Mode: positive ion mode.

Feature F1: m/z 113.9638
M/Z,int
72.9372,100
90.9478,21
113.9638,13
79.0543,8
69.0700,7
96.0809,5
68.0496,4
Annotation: Probably not a sample metabolite as such: iron adduct ion, FeC2H4NO+. Observed at 0.7 min.

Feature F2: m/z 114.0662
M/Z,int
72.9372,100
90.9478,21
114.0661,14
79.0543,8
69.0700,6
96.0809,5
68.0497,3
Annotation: Best ion formula, uncertain: C4H8N3O+. Much of the strong signal is not assigned to this ion. Observed at 0.7 min.

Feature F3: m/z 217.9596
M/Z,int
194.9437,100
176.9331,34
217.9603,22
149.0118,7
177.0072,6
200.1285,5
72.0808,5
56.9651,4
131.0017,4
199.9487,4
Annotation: Probably not a sample metabolite as such: salt cluster ion, C4H7NO3NaK2+. Observed at 0.6 min.

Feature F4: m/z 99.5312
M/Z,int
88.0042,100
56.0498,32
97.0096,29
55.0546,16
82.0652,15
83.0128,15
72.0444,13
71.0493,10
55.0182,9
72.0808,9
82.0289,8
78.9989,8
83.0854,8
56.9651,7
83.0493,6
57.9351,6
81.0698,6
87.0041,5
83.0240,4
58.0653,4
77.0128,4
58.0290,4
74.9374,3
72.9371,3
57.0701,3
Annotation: No annotation. Observed at 0.7 min.

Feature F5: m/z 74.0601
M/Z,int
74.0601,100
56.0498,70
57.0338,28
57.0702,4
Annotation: [M+H]+ of C3H7NO; best candidate, uncertain: Aminoacetone, CC(=O)CN. Observed at 0.6 min.
Ranked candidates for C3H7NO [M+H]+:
Aminoacetone, CC(=O)CN 0.52
not listed 0.48
Peak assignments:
m/z 74.0601 C3H8NO+ precursor
m/z 57.0338 C3H5O+ loss of NH3
m/z 56.0498 C3H6N+ loss of H2O

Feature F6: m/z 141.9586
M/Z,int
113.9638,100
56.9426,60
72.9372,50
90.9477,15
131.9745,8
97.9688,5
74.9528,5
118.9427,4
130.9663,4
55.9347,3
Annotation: Likely inorganic or metal-containing ion. Observed at 0.7 min.

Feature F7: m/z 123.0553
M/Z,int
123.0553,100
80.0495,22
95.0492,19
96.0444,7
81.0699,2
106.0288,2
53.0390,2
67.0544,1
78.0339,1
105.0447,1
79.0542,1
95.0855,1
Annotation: Tentatively Nicotinamide, NC(=O)c1cccnc1 or a related isomer (C6H6N2O, [M+H]+). Likely class: Pyridines and derivatives. Observed at 0.6 min.
Ranked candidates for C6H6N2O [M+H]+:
Nicotinamide, NC(=O)c1cccnc1 0.41
not listed 0.59
Peak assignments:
m/z 123.0553 C6H7N2O+ precursor
m/z 106.0288 C6H4NO+ loss of NH3
m/z 96.0444 C5H6NO+ loss of HCN
m/z 80.0495 C5H6N+ loss of HNCO
m/z 78.0339 C5H4N+ loss of CH3NO
m/z 67.0544 C5H7+ loss of CN2O
m/z 53.0390 C4H5+ loss of C2H2N2O

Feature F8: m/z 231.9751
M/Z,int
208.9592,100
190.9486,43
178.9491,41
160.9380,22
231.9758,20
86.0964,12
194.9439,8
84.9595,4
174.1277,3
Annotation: Likely inorganic or metal-containing ion. Observed at 0.6 min.

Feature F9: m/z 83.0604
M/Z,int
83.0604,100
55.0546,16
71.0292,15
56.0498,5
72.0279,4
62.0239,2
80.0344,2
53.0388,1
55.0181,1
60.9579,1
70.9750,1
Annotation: Likely formula C4H6N2 ([M+H]+, ion C4H7N2+). Observed at 0.7 min.

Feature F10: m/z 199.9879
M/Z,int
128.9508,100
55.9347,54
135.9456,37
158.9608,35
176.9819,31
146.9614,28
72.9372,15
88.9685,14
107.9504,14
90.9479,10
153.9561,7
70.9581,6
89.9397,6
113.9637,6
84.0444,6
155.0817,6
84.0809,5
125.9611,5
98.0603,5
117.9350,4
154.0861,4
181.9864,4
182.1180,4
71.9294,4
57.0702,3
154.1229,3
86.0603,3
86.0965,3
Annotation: Likely inorganic or metal-containing ion. Observed at 0.7 min.

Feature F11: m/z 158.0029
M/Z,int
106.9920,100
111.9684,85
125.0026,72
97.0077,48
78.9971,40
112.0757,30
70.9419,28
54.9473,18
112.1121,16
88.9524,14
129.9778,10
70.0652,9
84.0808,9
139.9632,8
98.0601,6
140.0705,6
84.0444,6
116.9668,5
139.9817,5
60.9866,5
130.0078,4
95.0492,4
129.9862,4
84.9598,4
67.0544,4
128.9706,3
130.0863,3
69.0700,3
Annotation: Likely inorganic or metal-containing ion. A better scan would help confirm this. Observed at 0.6 min.

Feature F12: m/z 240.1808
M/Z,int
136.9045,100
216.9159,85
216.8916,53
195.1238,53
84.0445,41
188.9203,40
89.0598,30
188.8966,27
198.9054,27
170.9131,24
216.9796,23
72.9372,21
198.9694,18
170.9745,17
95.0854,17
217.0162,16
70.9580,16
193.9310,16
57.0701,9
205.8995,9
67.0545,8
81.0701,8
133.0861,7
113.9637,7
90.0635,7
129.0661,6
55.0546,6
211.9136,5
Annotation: Best ion formula, uncertain: C10H26NO5+. This spectrum alone may not be enough to confirm it. Much of the strong signal is not assigned to this ion. Observed at 0.8 min.

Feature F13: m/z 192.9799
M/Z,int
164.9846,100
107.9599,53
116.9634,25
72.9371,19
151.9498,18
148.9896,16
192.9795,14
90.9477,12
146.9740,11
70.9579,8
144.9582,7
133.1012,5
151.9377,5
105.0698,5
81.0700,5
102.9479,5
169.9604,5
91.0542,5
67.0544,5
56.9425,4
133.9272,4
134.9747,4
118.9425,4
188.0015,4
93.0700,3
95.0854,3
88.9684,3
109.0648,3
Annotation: Probably not a sample metabolite as such: iron adduct ion, FeC4H9O5+. Observed at 0.7 min.

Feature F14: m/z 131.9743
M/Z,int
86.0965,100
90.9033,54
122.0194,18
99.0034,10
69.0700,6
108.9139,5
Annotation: No confident match or formula. Observed at 0.7 min.

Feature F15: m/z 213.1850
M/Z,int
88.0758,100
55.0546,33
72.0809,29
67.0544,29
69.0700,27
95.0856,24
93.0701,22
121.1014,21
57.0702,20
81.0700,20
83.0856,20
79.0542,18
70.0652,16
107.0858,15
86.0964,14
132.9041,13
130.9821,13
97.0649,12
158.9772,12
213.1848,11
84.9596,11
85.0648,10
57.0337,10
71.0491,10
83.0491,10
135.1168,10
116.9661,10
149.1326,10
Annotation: Low-mass fragments fit 97.0649 C6H9O+, 95.0856 C7H11+, 85.0648 C5H9O+, 83.0856 C6H11+, 83.0491 C5H7O+, 81.0700 C6H9+, 71.0491 C4H7O+, 69.0700 C5H9+, 67.0544 C5H7+, 57.0702 C4H9+, 57.0337 C3H5O+, 55.0546 C4H7+. Observed at 0.7 min.

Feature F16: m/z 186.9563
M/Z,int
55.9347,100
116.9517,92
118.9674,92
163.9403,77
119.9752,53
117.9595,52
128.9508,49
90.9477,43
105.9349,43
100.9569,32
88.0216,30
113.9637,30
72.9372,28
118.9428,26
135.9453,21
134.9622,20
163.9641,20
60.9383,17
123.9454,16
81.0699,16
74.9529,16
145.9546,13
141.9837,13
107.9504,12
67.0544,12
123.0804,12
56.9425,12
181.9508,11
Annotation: Likely inorganic or metal-containing ion. Observed at 0.7 min.

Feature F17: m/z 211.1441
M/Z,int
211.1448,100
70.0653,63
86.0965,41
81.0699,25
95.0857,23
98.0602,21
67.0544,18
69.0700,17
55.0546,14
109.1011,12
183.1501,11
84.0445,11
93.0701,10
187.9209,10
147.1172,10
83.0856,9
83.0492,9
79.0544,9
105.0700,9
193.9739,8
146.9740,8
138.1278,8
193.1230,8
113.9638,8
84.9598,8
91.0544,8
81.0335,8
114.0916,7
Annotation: Best ion formula, uncertain: C11H19N2O2+. Observed at 0.6 min.
Peak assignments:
m/z 211.1448 C11H19N2O2+ precursor
m/z 183.1501 C10H19N2O+ loss of CO
m/z 138.1278 C9H16N+ loss of C2H3NO2
m/z 114.0916 C6H12NO+ loss of C5H7NO
m/z 109.1011 C8H13+
m/z 105.0700 C8H9+
m/z 98.0602 C5H8NO+
m/z 95.0857 C7H11+
m/z 93.0701 C7H9+
m/z 91.0544 C7H7+
m/z 86.0965 C5H12N+
m/z 84.0445 C4H6NO+
m/z 83.0856 C6H11+
m/z 83.0492 C5H7O+
m/z 81.0699 C6H9+
m/z 81.0335 C5H5O+
m/z 79.0544 C6H7+
m/z 70.0653 C4H8N+
m/z 69.0700 C5H9+
m/z 67.0544 C5H7+
m/z 55.0546 C4H7+

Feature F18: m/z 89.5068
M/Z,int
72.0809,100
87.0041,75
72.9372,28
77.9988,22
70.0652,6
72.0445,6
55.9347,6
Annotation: No annotation. Observed at 0.8 min.

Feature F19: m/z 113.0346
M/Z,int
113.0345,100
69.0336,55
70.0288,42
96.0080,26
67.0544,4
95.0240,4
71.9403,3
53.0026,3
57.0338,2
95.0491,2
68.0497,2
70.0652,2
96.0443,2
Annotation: Composition C4H5N2O2+; not identified further. Likely class: Diazines. Observed at 0.7 min.
Peak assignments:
m/z 113.0345 C4H5N2O2+ precursor
m/z 96.0080 C4H2NO2+ loss of NH3
m/z 95.0240 C4H3N2O+ loss of H2O
m/z 70.0288 C3H4NO+ loss of HNCO
m/z 53.0026 C3HO+ loss of CH4N2O

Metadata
Instrument: Q Exactive
Sample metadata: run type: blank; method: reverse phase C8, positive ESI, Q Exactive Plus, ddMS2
Study: Mice GIMap Large-Intestine Positive
Accession: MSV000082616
